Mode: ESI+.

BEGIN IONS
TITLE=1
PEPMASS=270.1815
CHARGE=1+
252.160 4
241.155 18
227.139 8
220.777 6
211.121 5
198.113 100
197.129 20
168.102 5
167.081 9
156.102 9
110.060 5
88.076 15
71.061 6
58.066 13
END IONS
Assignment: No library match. Formula candidates: C13H24N3O3+ 0.39. By mass alone: 156.102 C8H14NO2+, 88.076 C4H10NO+, 71.061 C3H7N2+. It comes off at 0.9 min.

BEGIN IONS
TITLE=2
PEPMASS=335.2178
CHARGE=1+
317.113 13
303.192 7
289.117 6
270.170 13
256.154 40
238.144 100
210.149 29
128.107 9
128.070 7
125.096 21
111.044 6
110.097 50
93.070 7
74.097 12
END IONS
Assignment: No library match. Formula: undetermined. By mass alone: 128.107 C7H14NO+, 125.096 C8H13O+, 110.097 C7H12N+, 93.070 C7H9+, 74.097 C4H12N+. It comes off at 1.2 min.

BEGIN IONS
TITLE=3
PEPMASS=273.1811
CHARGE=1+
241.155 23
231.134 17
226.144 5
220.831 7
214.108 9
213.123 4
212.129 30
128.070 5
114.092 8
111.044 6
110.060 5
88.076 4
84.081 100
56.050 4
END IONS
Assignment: Assigned ions: 241.155 C12H21N2O3+, 212.129 C11H18NO3+, 84.081 C5H10N+. C13H25N2O4+; most likely C13H24N2O4 as [M+H]+. No structure assigned. It comes off at 1.2 min.

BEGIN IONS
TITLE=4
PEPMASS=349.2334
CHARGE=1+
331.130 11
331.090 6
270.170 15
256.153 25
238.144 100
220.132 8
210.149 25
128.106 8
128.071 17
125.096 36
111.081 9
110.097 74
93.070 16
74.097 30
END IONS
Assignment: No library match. Formula: undetermined. By mass alone: 128.071 C6H10NO2+, 125.096 C8H13O+, 110.097 C7H12N+, 93.070 C7H9+, 74.097 C4H12N+. It comes off at 1.3 min.

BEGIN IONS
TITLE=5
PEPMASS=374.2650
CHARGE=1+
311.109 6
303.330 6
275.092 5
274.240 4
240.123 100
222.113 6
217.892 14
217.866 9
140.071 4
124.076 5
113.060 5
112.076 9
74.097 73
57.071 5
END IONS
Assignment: Best ion formula, uncertain: C18H36N3O5+. This ion alone may not settle the call. Some main peaks are unassigned, so the spectrum may be mixed. It comes off at 2.3 min.

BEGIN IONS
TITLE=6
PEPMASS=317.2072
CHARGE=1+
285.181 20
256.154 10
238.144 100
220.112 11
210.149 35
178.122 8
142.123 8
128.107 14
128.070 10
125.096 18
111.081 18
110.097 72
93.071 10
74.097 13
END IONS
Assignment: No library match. Formula candidates: C15H29N2O5+ 0.53. Top candidate: [M+H]+ of C15H28N2O5. Assuming C15H29N2O5+: peaks explained: 238.144 C13H20NO3+, 210.149 C12H20NO2+, 111.081 C7H11O+, 110.097 C7H12N+. It comes off at 1.3 min.

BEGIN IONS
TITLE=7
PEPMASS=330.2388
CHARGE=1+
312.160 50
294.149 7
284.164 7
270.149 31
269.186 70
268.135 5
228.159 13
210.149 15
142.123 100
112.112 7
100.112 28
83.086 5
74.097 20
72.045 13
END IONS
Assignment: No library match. Formula: undetermined. By mass alone: 142.123 C8H16NO+, 112.112 C7H14N+, 100.112 C6H14N+, 74.097 C4H12N+, 72.045 C3H6NO+. It comes off at 3.1 min.

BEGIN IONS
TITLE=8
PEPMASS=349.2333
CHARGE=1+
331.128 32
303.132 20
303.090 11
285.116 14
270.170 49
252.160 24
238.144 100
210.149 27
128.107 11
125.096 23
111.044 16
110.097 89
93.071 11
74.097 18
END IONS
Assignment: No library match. Formula: undetermined. By mass alone: 125.096 C8H13O+, 111.044 C6H7O2+, 110.097 C7H12N+, 93.071 C7H9+, 74.097 C4H12N+. It comes off at 1.9 min.

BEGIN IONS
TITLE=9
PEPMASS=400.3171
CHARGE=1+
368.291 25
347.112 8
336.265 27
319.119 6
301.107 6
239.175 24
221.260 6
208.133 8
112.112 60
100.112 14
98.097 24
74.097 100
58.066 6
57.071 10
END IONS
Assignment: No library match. Formula candidates: C21H42N3O4+ 0.67. Top candidate: [M+H]+ of C21H41N3O4. Losses from the precursor: CH4O to 368.291. By mass alone: 112.112 C7H14N+, 100.112 C6H14N+, 98.097 C6H12N+, 74.097 C4H12N+. It comes off at 2.7 min.

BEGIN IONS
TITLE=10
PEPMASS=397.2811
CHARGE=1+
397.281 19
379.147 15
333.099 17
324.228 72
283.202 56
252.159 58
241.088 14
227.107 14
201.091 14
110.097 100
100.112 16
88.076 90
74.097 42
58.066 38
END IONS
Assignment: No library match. Formula candidates: C20H37N4O4+ 0.29. By mass alone: 110.097 C7H12N+, 100.112 C6H14N+, 88.076 C4H10NO+, 74.097 C4H12N+. It comes off at 2.7 min.

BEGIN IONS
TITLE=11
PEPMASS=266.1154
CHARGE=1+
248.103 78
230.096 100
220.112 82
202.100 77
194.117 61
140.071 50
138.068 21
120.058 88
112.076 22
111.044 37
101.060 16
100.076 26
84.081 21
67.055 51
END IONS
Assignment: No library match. Formula: undetermined. Losses from the precursor: 2 H2O to 230.096, CH2O2 + H2O to 202.100, C6H10O4 to 120.058. By mass alone: 112.076 C6H10NO+, 111.044 C6H7O2+, 100.076 C5H10NO+, 84.081 C5H10N+, 67.055 C5H7+. Often a marker: 84.081 (lysine or pipecolate immonium); isomers are possible. It comes off at 2.8 min.

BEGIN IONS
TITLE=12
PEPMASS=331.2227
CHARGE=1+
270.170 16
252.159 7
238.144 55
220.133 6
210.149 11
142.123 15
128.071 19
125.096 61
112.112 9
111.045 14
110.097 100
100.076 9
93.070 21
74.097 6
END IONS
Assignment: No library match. Formula: undetermined. By mass alone: 128.071 C6H10NO2+, 125.096 C8H13O+, 111.045 C6H7O2+, 110.097 C7H12N+, 93.070 C7H9+. It comes off at 1.9 min.

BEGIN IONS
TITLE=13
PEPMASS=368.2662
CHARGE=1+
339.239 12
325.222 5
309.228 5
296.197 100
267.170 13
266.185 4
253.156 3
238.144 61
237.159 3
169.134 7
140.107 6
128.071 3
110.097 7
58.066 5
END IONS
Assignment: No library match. Formula: undetermined. By mass alone: 140.107 C8H14NO+, 110.097 C7H12N+. It comes off at 0.9 min.

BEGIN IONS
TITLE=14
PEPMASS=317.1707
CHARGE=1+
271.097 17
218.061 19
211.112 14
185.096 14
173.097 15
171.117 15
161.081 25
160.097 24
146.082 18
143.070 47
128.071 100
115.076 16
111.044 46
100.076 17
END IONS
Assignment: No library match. Formula candidates: C14H25N2O6+ 0.43. By mass alone: 160.097 C7H14NO3+, 146.082 C6H12NO3+, 143.070 C7H11O3+, 128.071 C6H10NO2+, 111.044 C6H7O2+. It comes off at 3.2 min.

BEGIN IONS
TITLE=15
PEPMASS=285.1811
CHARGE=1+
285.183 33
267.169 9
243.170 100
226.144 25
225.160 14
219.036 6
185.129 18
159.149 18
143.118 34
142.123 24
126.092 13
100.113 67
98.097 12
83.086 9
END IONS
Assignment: Main product ions: 243.170 C12H23N2O3+, 143.118 C7H15N2O+, 100.113 C6H14N+. C14H25N2O4+; most likely C14H24N2O4 as [M+H]+. No structure assigned. It comes off at 2.9 min.

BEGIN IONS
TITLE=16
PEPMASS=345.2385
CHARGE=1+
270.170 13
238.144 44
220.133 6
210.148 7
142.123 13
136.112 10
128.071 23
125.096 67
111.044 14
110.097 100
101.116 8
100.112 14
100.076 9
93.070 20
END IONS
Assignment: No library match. Formula: undetermined. By mass alone: 128.071 C6H10NO2+, 125.096 C8H13O+, 110.097 C7H12N+, 100.112 C6H14N+, 93.070 C7H9+. It comes off at 2.0 min.

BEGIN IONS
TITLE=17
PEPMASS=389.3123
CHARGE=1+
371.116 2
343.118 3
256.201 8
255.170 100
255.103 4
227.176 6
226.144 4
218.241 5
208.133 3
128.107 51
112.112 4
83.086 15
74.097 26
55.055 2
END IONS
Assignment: Best ion formula, uncertain: C19H41N4O4+. This ion alone may not settle the call. Some main peaks are unassigned, so the spectrum may be mixed. It comes off at 2.9 min.

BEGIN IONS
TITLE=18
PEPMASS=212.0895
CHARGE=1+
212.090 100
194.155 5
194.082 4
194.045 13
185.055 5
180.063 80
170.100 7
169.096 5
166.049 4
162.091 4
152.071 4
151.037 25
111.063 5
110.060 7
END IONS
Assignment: C8H15NNaO4+; most likely C8H15NO4 as [M+Na]+. No structure assigned. Class: Carboxylic acids and derivatives. This ion alone may not settle the call. It comes off at 1.6 min.

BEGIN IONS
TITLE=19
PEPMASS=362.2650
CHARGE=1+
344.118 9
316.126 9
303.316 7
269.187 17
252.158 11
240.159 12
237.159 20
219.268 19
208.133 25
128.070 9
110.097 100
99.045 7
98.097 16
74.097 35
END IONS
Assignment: Best ion formula, uncertain: C17H36N3O5+. This ion alone may not settle the call. It comes off at 1.9 min.

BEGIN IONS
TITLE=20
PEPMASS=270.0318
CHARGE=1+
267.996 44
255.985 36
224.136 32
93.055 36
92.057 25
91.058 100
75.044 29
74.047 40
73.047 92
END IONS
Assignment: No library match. Formula: undetermined. It comes off at 0.1 min.

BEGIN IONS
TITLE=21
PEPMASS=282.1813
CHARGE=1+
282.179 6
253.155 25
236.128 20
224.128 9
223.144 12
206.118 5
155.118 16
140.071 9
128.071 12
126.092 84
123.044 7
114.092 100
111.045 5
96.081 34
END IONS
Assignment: Assigned ions: 253.155 C13H21N2O3+, 126.092 C7H12NO+, 114.092 C6H12NO+, 96.081 C6H10N+. Best ion formula, uncertain: C14H24N3O3+. It comes off at 2.7 min.

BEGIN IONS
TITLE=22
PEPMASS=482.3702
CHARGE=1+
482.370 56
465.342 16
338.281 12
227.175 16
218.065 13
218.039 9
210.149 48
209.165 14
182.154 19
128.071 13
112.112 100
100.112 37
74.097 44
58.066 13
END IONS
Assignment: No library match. Formula: undetermined. By mass alone: 128.071 C6H10NO2+, 112.112 C7H14N+, 100.112 C6H14N+, 74.097 C4H12N+. It comes off at 2.6 min.

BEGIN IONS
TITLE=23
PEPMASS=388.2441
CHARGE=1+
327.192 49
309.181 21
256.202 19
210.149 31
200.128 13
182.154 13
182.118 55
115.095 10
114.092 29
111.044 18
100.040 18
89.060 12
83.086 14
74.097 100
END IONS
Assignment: Best ion formula, uncertain: C18H34N3O6+. This scan alone may not settle the call. It comes off at 3.2 min.

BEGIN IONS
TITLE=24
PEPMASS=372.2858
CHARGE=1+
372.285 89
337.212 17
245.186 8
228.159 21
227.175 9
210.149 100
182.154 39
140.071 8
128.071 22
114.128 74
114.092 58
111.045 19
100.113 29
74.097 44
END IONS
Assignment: C19H38N3O4+; most likely C19H37N3O4 as [M+H]+. No structure assigned. This scan alone may not settle the call. It comes off at 2.4 min.

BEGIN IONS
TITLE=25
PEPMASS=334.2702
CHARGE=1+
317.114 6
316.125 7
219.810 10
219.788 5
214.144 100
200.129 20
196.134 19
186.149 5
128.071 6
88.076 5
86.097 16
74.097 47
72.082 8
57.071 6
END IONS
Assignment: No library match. Formula: undetermined. By mass alone: 128.071 C6H10NO2+, 86.097 C5H12N+, 74.097 C4H12N+. Often a marker: 86.097 (leucine or isoleucine immonium); isomers are possible. It comes off at 1.8 min.

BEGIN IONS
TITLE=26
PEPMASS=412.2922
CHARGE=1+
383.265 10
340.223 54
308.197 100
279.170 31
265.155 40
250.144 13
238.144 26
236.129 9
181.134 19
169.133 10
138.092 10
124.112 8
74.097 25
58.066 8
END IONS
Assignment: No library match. Formula: undetermined. By mass alone: 138.092 C8H12NO+, 124.112 C8H14N+, 74.097 C4H12N+. It comes off at 1.2 min.

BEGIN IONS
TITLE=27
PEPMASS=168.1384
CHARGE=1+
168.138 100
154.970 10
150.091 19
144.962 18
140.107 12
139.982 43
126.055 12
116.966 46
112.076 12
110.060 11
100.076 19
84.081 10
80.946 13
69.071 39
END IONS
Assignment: Fragments: 140.107 C8H14NO+, 112.076 C6H10NO+, 110.060 C6H8NO+, 100.076 C5H10NO+, 84.081 C5H10N+, 69.071 C5H9+. Best ion formula, uncertain: C10H18NO+. It comes off at 2.3 min.

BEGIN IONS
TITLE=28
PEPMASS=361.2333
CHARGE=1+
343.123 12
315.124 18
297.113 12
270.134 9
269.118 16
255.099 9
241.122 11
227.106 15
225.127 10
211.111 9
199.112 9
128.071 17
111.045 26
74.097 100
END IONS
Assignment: Best ion formula, uncertain: C17H33N2O6+. This ion alone may not settle the call. It comes off at 3.1 min.

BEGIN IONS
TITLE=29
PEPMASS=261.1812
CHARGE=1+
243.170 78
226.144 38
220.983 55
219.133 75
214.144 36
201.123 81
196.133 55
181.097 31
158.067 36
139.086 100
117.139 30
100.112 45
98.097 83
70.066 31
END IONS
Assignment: Main product ions: 243.170 C12H23N2O3+, 196.133 C11H18NO2+, 139.086 C7H11N2O+, 98.097 C6H12N+. Tentatively 2-(6-aminohexylamino)hexanedioic acid, NCCCCCCNC(CCCC(=O)O)C(=O)O or a related isomer (C12H24N2O4, [M+H]+). It comes off at 0.9 min.
Structure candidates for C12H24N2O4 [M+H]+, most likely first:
- 2-(6-aminohexylamino)hexanedioic acid, NCCCCCCNC(CCCC(=O)O)C(=O)O 41%
- none of these 59%

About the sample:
Source given for the study: environmental samples
Acquired on: Q Exactive HF
Preparation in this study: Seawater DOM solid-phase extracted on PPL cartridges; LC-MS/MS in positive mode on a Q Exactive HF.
Sample: extract: PPL solid-phase extraction; setting: incubation experiment E2; material: seawater dissolved organic matter; method: LC-MS/MS positive mode, Q Exactive HF
Data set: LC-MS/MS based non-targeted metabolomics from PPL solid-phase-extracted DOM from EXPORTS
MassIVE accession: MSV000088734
